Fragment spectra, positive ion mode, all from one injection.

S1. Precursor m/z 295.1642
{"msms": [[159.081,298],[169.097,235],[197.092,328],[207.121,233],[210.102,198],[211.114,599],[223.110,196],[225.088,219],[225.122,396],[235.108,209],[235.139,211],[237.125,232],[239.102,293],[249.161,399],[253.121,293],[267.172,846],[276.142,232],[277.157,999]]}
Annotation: Candidate ion formulas, none certain: C15H23N2O4+ (76% of fragment height). Top candidate: [M+H]+ of C15H22N2O4. Assuming C15H23N2O4+: peaks explained: 277.157 C15H21N2O3+, 267.172 C14H23N2O3+, 253.121 C12H17N2O4+, 249.161 C14H21N2O2+, 239.102 C11H15N2O4+, 237.125 C12H17N2O3+, 235.108 C12H15N2O3+, 225.122 C11H17N2O3+, 225.088 C10H13N2O4+, 197.092 C9H13N2O3+, 169.097 C8H13N2O2+, 159.081 C11H11O+. Precursor loses C4H8 to 239.102. Retention time: 545 s.

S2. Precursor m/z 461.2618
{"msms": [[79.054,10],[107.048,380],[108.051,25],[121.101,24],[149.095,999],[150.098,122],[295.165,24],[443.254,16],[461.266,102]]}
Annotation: Candidate ion formulas, none certain: C25H37N2O6+ (94% of fragment height); C20H37N4O8+ (94% of fragment height); C23H38N2NaO6+ (94% of fragment height). Retention time: 528 s.

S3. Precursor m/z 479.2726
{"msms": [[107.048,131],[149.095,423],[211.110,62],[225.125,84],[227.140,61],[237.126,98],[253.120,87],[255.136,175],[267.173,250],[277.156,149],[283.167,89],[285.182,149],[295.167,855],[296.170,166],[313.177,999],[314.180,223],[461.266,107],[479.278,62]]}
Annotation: Candidate ion formulas, none certain: C25H39N2O7+ (100% of fragment height). Retention time: 529 s.

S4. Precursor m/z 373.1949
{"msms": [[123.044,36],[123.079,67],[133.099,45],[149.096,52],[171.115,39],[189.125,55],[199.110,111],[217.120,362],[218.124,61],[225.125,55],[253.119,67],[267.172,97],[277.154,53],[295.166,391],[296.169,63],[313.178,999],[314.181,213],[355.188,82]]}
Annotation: Candidate ion formulas, none certain: C17H29N2O7+ (97% of fragment height). Retention time: 527 s.

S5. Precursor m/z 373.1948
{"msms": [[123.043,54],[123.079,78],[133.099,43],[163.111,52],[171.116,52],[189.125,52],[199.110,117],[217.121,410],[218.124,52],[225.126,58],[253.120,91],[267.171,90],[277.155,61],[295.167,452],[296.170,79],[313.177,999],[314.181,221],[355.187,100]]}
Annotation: Candidate ion formulas, none certain: C17H29N2O7+ (100% of fragment height). Retention time: 525 s.

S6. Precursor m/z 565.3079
{"msms": [[107.049,950,"C7H7O+"],[149.095,689,"C10H13O+"],[175.074,125,"C11H11O2+"],[195.113,168],[201.090,192,"C13H13O2+"],[227.105,196,"C15H15O2+"],[265.156,399,"C19H21O+"],[267.135,129,"C18H19O2+"],[267.172,204,"C19H23O+"],[275.139,132],[283.165,186,"C19H23O2+"],[293.150,999,"C20H21O2+"],[294.154,195],[295.166,283,"C20H23O2+"],[311.161,774,"C20H23O3+"],[312.164,209],[313.174,204],[399.212,144,"C24H31O5+"]]}
Annotation: Tentative composition C34H45O7+. Retention time: 550 s.

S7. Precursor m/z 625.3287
{"msms": [[107.048,272,"C7H7O+"],[149.094,194,"C10H13O+"],[175.074,56,"C11H11O2+"],[195.116,62,"C15H15+"],[223.109,71,"C16H15O+"],[227.105,64,"C15H15O2+"],[233.131,65,"C18H17+"],[237.162,90,"C18H21+"],[247.146,129,"C19H19+"],[251.141,78,"C18H19O+"],[265.156,310,"C19H21O+"],[275.140,150,"C20H19O+"],[283.166,169,"C19H23O2+"],[293.152,556,"C20H21O2+"],[294.155,124],[311.162,999,"C20H23O3+"],[312.164,233],[441.225,61,"C26H33O6+"]]}
Annotation: Ion C36H49O9+, likely [M+H]+ of C36H48O9; structure open. Retention time: 556 s.

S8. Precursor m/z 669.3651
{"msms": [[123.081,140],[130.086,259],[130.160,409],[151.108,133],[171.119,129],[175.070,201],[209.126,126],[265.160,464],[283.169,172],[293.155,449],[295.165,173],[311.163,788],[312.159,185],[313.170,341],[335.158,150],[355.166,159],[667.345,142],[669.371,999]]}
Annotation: Fragments with one fitting formula: 130.160 C8H20N+. Retention time: 521 s.

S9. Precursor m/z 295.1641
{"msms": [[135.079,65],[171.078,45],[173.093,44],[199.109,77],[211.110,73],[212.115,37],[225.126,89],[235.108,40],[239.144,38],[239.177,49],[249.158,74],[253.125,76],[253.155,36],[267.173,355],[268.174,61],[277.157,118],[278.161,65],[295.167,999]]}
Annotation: Precursor loses C2H2O to 253.155, CH2O2 to 249.158. Retention time: 530 s.

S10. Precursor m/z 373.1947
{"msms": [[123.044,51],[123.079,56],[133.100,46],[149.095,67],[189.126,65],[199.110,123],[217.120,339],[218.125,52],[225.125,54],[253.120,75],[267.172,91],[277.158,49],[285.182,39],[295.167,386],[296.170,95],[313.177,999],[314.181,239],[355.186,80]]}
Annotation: Candidate ion formulas, none certain: C17H29N2O7+ (94% of fragment height). Retention time: 559 s.

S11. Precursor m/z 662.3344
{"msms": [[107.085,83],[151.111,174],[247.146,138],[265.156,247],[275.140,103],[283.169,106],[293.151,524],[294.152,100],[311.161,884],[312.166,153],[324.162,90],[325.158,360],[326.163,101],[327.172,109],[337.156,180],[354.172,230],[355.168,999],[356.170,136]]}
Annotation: Candidate ion formulas, none certain: C31H52NO14+ (100% of fragment height); C38H48NO9+ (100% of fragment height). Retention time: 532 s.

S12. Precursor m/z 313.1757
{"msms": [[123.043,22,"C7H7O2+"],[123.080,45,"C8H11O+"],[163.110,22,"C11H15O+"],[171.079,27,"C12H11O+"],[191.105,23,"C12H15O2+"],[197.131,23,"C15H17+"],[199.110,23,"C14H15O+"],[207.115,37,"C16H15+"],[211.110,34,"C15H15O+"],[217.120,28,"C14H17O2+"],[225.125,48,"C16H17O+"],[253.121,35,"C17H17O2+"],[267.172,63,"C19H23O+"],[277.156,28,"C20H21O+"],[285.182,27,"C19H25O2+"],[295.167,115,"C20H23O2+"],[296.171,26],[313.179,999,"C20H25O3+ precursor"]]}
Annotation: Tentative composition C20H25O3+. Retention time: 559 s.

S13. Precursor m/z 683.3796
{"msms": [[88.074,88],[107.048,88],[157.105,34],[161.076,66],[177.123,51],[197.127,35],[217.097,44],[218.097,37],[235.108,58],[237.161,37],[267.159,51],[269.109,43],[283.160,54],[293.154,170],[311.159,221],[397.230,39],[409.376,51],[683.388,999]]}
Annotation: Fragments with one fitting formula: 88.074 C4H10NO+. Retention time: 554 s.

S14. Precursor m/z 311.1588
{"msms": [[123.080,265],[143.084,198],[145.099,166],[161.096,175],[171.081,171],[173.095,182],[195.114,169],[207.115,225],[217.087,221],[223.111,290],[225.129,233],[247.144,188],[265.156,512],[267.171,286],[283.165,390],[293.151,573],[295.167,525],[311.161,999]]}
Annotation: Candidate ion formulas, none certain: C15H23N2O5+ (85% of fragment height); C13H28O6P+ (86% of fragment height). Top candidate: [M+H]+ of C15H22N2O5. Assuming C15H23N2O5+: fragments: 293.151 C15H21N2O4+, 283.165 C14H23N2O4+, 267.171 C14H23N2O3+, 265.156 C14H21N2O3+, 247.144 C14H19N2O2+, 217.087 C13H13O3+, 195.114 C10H15N2O2+, 173.095 C12H13O+, 171.081 C12H11O+, 161.096 C11H13O+, 145.099 C6H13N2O2+, 143.084 C11H11+, 123.080 C8H11O+. Precursor loses CO to 283.165, CO2 to 267.171, CH2O2 + H2O to 247.144. Retention time: 550 s.

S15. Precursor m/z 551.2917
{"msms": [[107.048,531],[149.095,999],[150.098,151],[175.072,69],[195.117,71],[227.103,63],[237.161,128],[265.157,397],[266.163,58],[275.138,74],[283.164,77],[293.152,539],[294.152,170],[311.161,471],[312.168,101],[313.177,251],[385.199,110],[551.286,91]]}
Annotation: Candidate ion formulas, none certain: C33H40N2NaO4+ (97% of fragment height). Retention time: 521 s.

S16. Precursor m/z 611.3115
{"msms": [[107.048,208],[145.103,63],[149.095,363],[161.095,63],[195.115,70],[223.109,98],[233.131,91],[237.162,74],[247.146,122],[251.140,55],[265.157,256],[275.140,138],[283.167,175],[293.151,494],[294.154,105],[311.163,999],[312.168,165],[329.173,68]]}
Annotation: Candidate ion formulas, none certain: C35H48O7P+ (97% of fragment height). Retention time: 519 s.

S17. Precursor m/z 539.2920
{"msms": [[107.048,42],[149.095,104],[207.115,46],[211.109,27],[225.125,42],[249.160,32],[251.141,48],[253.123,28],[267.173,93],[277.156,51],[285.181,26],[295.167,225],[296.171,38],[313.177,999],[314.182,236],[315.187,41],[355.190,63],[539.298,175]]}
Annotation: Candidate ion formulas, none certain: C32H44O5P+ (100% of fragment height). Retention time: 542 s.

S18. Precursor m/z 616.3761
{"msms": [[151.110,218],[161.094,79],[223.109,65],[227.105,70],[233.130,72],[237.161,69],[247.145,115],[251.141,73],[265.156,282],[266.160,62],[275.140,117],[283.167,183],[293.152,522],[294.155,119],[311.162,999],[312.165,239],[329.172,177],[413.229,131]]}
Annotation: Candidate ion formulas, none certain: C35H55NO6P+ (100% of fragment height). Retention time: 551 s.

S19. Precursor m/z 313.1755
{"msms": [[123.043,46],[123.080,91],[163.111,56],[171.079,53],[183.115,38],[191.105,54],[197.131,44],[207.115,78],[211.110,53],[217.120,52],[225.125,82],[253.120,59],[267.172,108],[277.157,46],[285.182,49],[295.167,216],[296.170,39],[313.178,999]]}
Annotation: Candidate ion formulas, none certain: C13H30O6P+ (91% of fragment height); C18H26NaO3+ (96% of fragment height). Precursor loses H2O to 295.167, CO to 285.182, CH2O2 to 267.172. Retention time: 521 s.

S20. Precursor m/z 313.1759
{"msms": [[123.044,25,"C7H7O2+"],[123.079,44,"C8H11O+"],[163.110,31,"C11H15O+"],[171.079,33,"C12H11O+"],[191.106,28,"C12H15O2+"],[197.131,28,"C15H17+"],[199.110,24,"C14H15O+"],[207.115,41,"C16H15+"],[211.110,34,"C15H15O+"],[217.120,36,"C14H17O2+"],[225.126,51,"C16H17O+"],[253.121,43,"C17H17O2+"],[267.172,69,"C19H23O+"],[277.157,34,"C20H21O+"],[285.182,33,"C19H25O2+"],[295.167,140,"C20H23O2+"],[296.170,30],[313.179,999,"C20H25O3+ precursor"]]}
Annotation: Tentative composition C20H25O3+. This scan alone may not settle the call. Retention time: 535 s.

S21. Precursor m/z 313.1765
{"msms": [[121.063,39,"C8H9O+"],[123.043,42,"C7H7O2+"],[123.080,87,"C8H11O+"],[163.110,45,"C11H15O+"],[171.079,52,"C12H11O+"],[191.104,55,"C12H15O2+"],[197.132,42,"C15H17+"],[207.115,74,"C16H15+"],[211.110,56,"C15H15O+"],[217.120,51,"C14H17O2+"],[225.125,95,"C16H17O+"],[239.177,39,"C18H23+"],[253.120,58,"C17H17O2+"],[267.172,114,"C19H23O+"],[277.155,44],[285.182,41,"C19H25O2+"],[295.167,204,"C20H23O2+"],[313.178,999,"C20H25O3+ precursor"]]}
Annotation: Tentative composition C20H25O3+. This scan alone may not settle the call. Retention time: 520 s.

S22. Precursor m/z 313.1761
{"msms": [[123.043,28,"C7H7O2+"],[123.079,48,"C8H11O+"],[163.109,29],[171.079,33,"C12H11O+"],[191.105,27,"C12H15O2+"],[197.131,26,"C15H17+"],[199.110,26,"C14H15O+"],[207.114,46,"C16H15+"],[211.110,32,"C15H15O+"],[217.120,35,"C14H17O2+"],[225.124,55],[253.120,44,"C17H17O2+"],[267.172,68,"C19H23O+"],[277.156,36,"C20H21O+"],[285.182,38,"C19H25O2+"],[295.167,131,"C20H23O2+"],[296.171,32],[313.179,999,"C20H25O3+ precursor"]]}
Annotation: Tentative composition C20H25O3+. This scan alone may not settle the call. Retention time: 537 s.

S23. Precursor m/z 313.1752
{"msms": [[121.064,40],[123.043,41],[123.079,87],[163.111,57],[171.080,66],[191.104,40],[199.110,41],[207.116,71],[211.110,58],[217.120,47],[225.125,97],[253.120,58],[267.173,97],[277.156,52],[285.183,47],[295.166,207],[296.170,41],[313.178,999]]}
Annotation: Candidate ion formulas, none certain: C15H25N2O5+ (95% of fragment height). Top candidate: [M+H]+ of C15H24N2O5. Assuming C15H25N2O5+: assigned ions: 295.166 C15H23N2O4+, 285.183 C14H25N2O4+, 277.156 C15H21N2O3+, 267.173 C14H23N2O3+, 253.120 C12H17N2O4+, 225.125 C11H17N2O3+, 211.110 C10H15N2O3+, 199.110 C14H15O+, 191.104 C7H15N2O4+, 171.080 C12H11O+, 163.111 C11H15O+, 123.079 C8H11O+, 123.043 C7H7O2+, 121.064 C8H9O+. Precursor loses H2O to 295.166, 2 H2O to 277.156. Retention time: 522 s.

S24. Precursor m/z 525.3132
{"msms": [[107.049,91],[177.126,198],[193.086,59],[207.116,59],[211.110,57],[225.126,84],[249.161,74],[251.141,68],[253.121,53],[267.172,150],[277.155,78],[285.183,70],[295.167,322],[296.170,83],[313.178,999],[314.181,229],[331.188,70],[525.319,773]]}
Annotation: Candidate ion formulas, none certain: C32H46O4P+ (100% of fragment height). Retention time: 552 s.

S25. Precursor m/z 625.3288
{"msms": [[107.049,249,"C7H7O+"],[149.095,200,"C10H13O+"],[161.094,56,"C11H13O+"],[195.114,64,"C15H15+"],[223.111,61,"C16H15O+"],[227.104,65,"C15H15O2+"],[233.130,72,"C18H17+"],[237.162,81,"C18H21+"],[247.146,132,"C19H19+"],[251.140,69,"C18H19O+"],[265.157,266,"C19H21O+"],[275.140,132,"C20H19O+"],[283.166,159,"C19H23O2+"],[293.151,512,"C20H21O2+"],[294.154,106],[311.162,999,"C20H23O3+"],[312.165,223],[441.226,61,"C26H33O6+"]]}
Annotation: Ion C36H49O9+, likely [M+H]+ of C36H48O9; structure open. Retention time: 557 s.

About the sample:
Sample origin: Euphorbia lathyris
Acquired on: Maxis II q-TOF
Preparation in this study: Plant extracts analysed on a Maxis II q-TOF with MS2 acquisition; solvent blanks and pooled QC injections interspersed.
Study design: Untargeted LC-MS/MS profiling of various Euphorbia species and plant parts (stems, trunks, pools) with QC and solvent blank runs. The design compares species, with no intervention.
Material: stem
Title: Various plant parts
